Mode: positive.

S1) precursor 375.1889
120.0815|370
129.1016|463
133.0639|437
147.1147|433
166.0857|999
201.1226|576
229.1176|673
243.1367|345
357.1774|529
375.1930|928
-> Neutral losses: H2O to 357.1774. Tentative formulas, best first: C20H27N2O5+, score 0.64; C18H28N2NaO5+, score 0.25; C15H27N4O7+, score 0.11. Top candidate: [M+H]+ of C20H26N2O5. Retention 0.9 min.

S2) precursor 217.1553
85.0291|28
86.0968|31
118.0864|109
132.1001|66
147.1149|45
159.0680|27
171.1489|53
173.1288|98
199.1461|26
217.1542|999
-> Neutral losses: H2O to 199.1461, CH2O2 to 171.1489. C10H21N2O3+; most likely C10H20N2O3 as [M+H]+. No structure assigned. Confidence 0.73. Retention 0.9 min.

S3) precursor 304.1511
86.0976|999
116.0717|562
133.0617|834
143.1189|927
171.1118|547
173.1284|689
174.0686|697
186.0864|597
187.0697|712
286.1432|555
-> Tentative composition C12H22N3O6+. This scan alone may not settle the call. Confidence 0.65. Retention 0.9 min.

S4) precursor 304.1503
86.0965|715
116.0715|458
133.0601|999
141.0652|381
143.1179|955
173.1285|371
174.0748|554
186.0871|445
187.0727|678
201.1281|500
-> Main product ions: 187.0727 C7H11N2O4+, 174.0748 C7H12NO4+, 143.1179 C7H15N2O+, 133.0601 C4H9N2O3+, 116.0715 C5H10NO2+, 86.0965 C5H12N+. C12H22N3O6+; most likely C12H21N3O6 as [M+H]+. No structure assigned. Confidence 0.88. Retention 0.9 min.

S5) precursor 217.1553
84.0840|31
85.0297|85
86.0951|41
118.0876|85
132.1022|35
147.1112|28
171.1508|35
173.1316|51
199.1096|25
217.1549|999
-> Neutral losses: CH2O2 to 171.1508. Tentative composition C10H21N2O3+. Class: Carboxylic acids and derivatives. Confidence 0.60. Retention 0.9 min.

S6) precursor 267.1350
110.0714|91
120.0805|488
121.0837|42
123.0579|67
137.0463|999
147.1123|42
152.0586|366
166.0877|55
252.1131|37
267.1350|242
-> Tentative formulas, best first: C13H19N2O4+, score 0.12. Retention 0.9 min.

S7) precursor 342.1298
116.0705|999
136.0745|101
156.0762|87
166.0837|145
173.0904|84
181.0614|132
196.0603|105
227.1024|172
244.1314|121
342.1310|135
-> Tentative composition C14H20N3O7+. This scan alone may not settle the call. Confidence 0.68. Retention 0.9 min.

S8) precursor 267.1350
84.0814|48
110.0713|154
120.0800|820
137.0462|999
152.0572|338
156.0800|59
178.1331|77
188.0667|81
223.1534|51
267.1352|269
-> Tentative formulas, best first: C13H19N2O4+, score 0.29. Retention 0.9 min.

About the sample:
Organism: Mus musculus
Instrument: maXis
Preparation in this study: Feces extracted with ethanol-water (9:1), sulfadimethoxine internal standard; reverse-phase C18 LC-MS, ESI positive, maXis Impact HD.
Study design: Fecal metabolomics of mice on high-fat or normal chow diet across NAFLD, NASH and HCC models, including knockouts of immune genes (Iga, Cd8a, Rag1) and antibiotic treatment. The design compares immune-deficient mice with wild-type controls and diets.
Time: 11 months
Strain: C57Bl/6
Method: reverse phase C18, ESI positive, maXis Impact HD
Extract: ethanol-water (9:1)
Genotype: Cd8a knockout
Treatment: high-fat diet
Material: feces
Health: NASH, obesity, HCC,CD8KO, ABX
Antibiotics: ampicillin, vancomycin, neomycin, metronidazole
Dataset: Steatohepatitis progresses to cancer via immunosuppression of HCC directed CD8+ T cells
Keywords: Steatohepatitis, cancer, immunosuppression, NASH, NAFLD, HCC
